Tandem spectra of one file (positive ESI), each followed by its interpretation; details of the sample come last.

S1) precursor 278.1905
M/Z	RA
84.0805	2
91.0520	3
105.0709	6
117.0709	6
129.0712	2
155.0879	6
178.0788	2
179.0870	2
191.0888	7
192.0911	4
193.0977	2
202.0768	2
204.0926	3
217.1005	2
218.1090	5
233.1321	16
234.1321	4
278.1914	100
Losses from the precursor: C2H7N to 233.1321. The ion is C20H24N+. A better scan would help confirm this. Estimated probability 0.98. RT = 258 s

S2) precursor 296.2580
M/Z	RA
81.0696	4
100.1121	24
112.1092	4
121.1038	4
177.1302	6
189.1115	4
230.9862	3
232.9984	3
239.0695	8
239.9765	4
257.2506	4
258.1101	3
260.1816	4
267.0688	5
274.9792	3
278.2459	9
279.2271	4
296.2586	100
Peaks explained: 100.1121 C6H14N+, 81.0696 C6H9+. Tentative composition C18H34NO2+. RT = 277 s

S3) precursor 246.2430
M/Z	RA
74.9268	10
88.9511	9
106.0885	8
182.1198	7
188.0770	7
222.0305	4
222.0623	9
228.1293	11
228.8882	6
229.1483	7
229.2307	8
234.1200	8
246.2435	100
Tentative composition C14H32NO2+. A better scan would help confirm this. RT = 255 s

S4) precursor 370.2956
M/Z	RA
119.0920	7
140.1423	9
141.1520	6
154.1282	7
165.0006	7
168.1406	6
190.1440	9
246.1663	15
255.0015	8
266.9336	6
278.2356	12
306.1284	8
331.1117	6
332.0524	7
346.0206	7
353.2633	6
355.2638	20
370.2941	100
Tentative composition C21H40NO4+. RT = 267 s

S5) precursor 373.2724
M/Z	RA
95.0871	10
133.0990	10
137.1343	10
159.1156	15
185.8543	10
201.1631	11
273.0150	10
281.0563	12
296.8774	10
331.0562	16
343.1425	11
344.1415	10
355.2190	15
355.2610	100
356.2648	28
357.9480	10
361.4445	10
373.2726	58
Losses from the precursor: H2O to 355.2610. Assigned ions: 355.2610 C22H36NaO2+, 201.1631 C15H21+. Tentative composition C22H38NaO3+. RT = 281 s

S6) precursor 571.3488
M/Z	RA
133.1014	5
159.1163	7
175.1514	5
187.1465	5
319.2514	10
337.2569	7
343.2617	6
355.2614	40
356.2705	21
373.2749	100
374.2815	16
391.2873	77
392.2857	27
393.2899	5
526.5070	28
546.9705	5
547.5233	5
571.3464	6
Low-mass fragments fit 159.1163 C12H15+, 133.1014 C10H13+. Formula: undetermined. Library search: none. RT = 248 s

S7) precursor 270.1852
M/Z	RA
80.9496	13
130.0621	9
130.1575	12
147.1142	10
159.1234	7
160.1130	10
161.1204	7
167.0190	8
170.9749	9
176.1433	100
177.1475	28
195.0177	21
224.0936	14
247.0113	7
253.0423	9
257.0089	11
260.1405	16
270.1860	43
The ion is C18H24NO+. A better scan would help confirm this. RT = 271 s

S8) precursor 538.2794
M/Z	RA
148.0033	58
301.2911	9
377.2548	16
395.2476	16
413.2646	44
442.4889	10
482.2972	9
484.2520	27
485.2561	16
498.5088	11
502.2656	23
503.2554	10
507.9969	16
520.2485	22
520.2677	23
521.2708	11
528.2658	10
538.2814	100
Losses from the precursor: H2O to 520.2677. The ion is C26H45NNaO7S+. A better scan would help confirm this. RT = 251 s

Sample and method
Source: Mus musculus
Acquired on: maXis
Sample metadata: treatment: Streptococcus with saline; material: small intestine
Data set: CalTech murine model autism study
Tags: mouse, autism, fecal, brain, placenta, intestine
